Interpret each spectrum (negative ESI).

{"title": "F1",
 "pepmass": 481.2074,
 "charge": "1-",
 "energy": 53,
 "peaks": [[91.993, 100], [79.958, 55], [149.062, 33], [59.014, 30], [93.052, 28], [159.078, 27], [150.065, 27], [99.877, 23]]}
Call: Composition C24H33O10-; not identified further. A better scan would help confirm this. Much of the strong signal is not assigned to this ion. It comes off at 2.9 min.

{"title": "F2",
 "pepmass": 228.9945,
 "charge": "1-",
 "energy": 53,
 "peaks": [[68.996, 100, "CF3-"], [69.999, 33], [112.987, 19], [113.990, 19], [182.012, 6], [159.953, 5], [110.107, 5], [183.993, 5], [107.071, 4]]}
Call: Composition C4H3F6O4-; not identified further. Class: Organooxygen compounds. A better scan would help confirm this. Estimated probability 0.97. It comes off at 3.1 min.

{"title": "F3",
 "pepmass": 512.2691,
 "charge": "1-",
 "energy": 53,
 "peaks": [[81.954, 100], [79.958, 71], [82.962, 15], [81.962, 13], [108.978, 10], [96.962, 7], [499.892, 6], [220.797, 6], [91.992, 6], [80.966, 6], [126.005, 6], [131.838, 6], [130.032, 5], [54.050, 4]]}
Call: C26H42NO7S-; most likely C26H43NO7S as [M-H]-. No structure assigned. Much of the strong signal is not assigned to this ion. It comes off at 3.1 min.

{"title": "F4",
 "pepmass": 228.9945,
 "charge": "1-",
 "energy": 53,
 "peaks": [[68.996, 100, "CF3-"], [69.999, 28], [112.987, 14], [113.990, 12], [91.989, 8], [91.995, 7], [183.993, 5], [134.866, 4], [54.022, 3]]}
Call: Composition C4H3F6O4-; not identified further. Class: Organooxygen compounds. A better scan would help confirm this. Estimated probability 0.96. It comes off at 3.5 min.

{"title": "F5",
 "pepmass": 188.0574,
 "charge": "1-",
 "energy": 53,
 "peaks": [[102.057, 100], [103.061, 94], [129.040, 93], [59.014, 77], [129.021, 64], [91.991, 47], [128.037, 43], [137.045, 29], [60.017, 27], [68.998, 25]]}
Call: Neutral losses: C2H4O2 to 128.037, C3H2O3 to 102.057, C5H7NO3 to 59.014. Low-mass fragments fit 59.014 C2H3O2-. Formula: undetermined. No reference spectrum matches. It comes off at 3.5 min.

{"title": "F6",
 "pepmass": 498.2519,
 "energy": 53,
 "peaks": [[79.958, 100], [80.966, 14, "HO3S-"], [106.982, 10], [124.009, 6]]}
Call: C25H40NO7S-; most likely C25H41NO7S as [M-H]-. No structure assigned. Estimated probability 0.72. The spectrum may be mixed. It comes off at 3.5 min.
Candidates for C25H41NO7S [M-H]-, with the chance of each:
0.12 CC(CC(=O)NCCS(=O)(=O)O)C1CCC2C3C(=O)CC4CC(O)CCC4(C)C3CC(O)C12C (in silico)
0.88 something else

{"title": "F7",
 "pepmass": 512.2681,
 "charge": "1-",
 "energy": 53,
 "peaks": [[79.958, 100], [80.966, 20, "HO3S-"], [91.988, 15], [81.954, 15], [91.994, 11], [307.362, 8], [400.411, 7], [99.928, 6], [183.962, 6], [81.914, 6]]}
Call: C26H42NO7S-; most likely C26H43NO7S as [M-H]-. No structure assigned. Class: Steroids and steroid derivatives. Estimated probability 0.86. It comes off at 3.8 min.
Candidates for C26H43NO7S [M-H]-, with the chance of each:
0.15 CC(C=CC(=O)NCCS(=O)(=O)O)C1CCC2C3C(O)C(O)C4CC(O)CCC4(C)C3CCC12C
0.03 CC(CCC(=O)NCCS(=O)(=O)O)C1CCC2C3C(O)C=C4CC(O)CCC4(C)C3CC(O)C12C (in silico)
0.82 something else

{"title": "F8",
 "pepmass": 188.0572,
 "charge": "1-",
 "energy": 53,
 "peaks": [[91.992, 100], [102.057, 63, "C4H8NO2- (loss of C3H2O3)"], [128.036, 48, "C5H6NO3- (loss of C2H4O2)"], [59.014, 32, "C2H3O2-"], [188.057, 27, "C7H10NO5- precursor"], [170.045, 26, "C7H8NO4- (loss of H2O)"], [122.897, 19], [62.038, 17], [53.026, 17]]}
Call: Tentative composition C7H10NO5-. Estimated probability 0.87. It comes off at 3.8 min.

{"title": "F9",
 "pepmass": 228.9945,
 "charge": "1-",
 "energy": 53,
 "peaks": [[68.996, 100, "CF3-"], [91.991, 34], [194.036, 21], [61.973, 18]]}
Call: Composition C4H3F6O4-; not identified further. Class: Organooxygen compounds. A better scan would help confirm this. Estimated probability 0.97. It comes off at 4.0 min.

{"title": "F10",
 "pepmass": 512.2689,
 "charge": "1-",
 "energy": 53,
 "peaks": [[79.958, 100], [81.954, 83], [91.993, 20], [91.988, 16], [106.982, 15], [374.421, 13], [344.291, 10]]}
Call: Tentative composition C26H42NO7S-. A better scan would help confirm this. It comes off at 4.2 min.

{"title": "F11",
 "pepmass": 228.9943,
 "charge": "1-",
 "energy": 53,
 "peaks": [[68.996, 100, "CF3-"], [69.999, 39], [112.987, 24], [91.990, 20], [113.990, 13], [183.992, 9], [154.982, 5], [81.980, 4]]}
Call: Composition C4H3F6O4-; not identified further. Class: Organooxygen compounds. A better scan would help confirm this. Estimated probability 0.97. It comes off at 4.2 min.

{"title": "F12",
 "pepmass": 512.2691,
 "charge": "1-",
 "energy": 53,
 "peaks": [[79.958, 100], [81.954, 89], [407.281, 66, "C24H39O5-"], [91.992, 26], [80.966, 18, "HO3S-"], [106.982, 14], [82.961, 13], [343.266, 8], [278.711, 6], [79.003, 5, "CH3O4-"], [100.874, 5]]}
Call: Tentative composition C26H42NO7S-. Class: Steroids and steroid derivatives. Estimated probability 0.60. It comes off at 4.4 min.
Candidates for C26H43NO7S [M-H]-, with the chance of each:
0.13 CC(CCC(=O)O)C1CCC2C3C(O)CC4CC(OC(=O)NS(C)=O)CCC4(C)C3CC(O)C12C (in silico)
0.87 something else

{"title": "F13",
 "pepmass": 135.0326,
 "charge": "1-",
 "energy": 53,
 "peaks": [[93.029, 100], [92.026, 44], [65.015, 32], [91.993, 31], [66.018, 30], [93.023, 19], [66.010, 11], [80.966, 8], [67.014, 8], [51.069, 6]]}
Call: Tentative composition C5H3N4O-. Much of the strong signal is not assigned to this ion. It comes off at 4.5 min.

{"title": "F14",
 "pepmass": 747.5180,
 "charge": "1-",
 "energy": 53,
 "peaks": [[78.959, 100, "O3P-"], [281.250, 12, "C18H33O2-"], [282.252, 10], [557.100, 5], [91.992, 5], [255.232, 5], [102.868, 4], [56.932, 4]]}
Call: Probably PA 36:1, C39H75O8P, as [M+HCOO]-. A better scan would help confirm this. Estimated probability 0.75. It comes off at 4.6 min.

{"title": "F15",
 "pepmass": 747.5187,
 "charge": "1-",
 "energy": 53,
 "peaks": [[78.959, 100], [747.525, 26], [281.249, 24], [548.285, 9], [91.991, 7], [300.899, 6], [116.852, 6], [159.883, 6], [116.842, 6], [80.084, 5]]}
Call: Formula candidates: C40H76O10P- 0.87. The first would be C40H77O10P as [M-H]-. Assuming C40H76O10P-: fragment formulas: 281.249 C18H33O2-, 78.959 O3P-. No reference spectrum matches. It comes off at 4.9 min.

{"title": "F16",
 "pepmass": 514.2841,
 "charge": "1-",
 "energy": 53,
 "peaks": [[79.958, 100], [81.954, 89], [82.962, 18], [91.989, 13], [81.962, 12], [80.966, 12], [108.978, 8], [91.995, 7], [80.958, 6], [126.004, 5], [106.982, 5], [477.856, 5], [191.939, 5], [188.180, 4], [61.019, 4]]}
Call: [M-H]- of C26H45NO7S; probably Taurocholic acid, CC(CCC(=O)NCCS(=O)(=O)O)C1CCC2C3C(O)CC4CC(O)CCC4(C)C3CC(O)C12C or a near isomer. Much of the strong signal is not assigned to this ion. It comes off at 4.9 min.

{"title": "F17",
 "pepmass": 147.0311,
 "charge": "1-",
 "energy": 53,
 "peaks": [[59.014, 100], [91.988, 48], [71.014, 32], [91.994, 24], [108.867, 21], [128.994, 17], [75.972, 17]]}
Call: Low-mass fragments fit 71.014 C3H3O2-, 59.014 C2H3O2-. Formula: undetermined. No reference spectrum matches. It comes off at 4.9 min.

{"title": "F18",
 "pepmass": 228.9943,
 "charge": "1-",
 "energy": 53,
 "peaks": [[68.996, 100, "CF3-"], [69.999, 34], [113.990, 18], [112.987, 11], [91.990, 10], [183.993, 8], [70.976, 5], [75.953, 5], [98.019, 5], [59.014, 4, "C2H3O2-"], [51.064, 4], [55.046, 4]]}
Call: Composition C4H3F6O4-; not identified further. Class: Organooxygen compounds. A better scan would help confirm this. Estimated probability 0.97. It comes off at 5.0 min.

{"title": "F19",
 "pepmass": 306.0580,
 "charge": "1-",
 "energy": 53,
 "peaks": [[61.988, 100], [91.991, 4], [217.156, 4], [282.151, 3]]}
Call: Formula candidates: C15H10F2NO4- 0.17. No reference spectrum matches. It comes off at 5.1 min.

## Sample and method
Species: Mus musculus
Instrument: Thermo Q Exactive Orbitrap
Run details: treatment: intracerebroventricular leptin; material: duodenum intestinal content; time: 4 h after injection; dose: 3 µg per mouse; sample source: Intestinal content; treatment group: Leptin
Data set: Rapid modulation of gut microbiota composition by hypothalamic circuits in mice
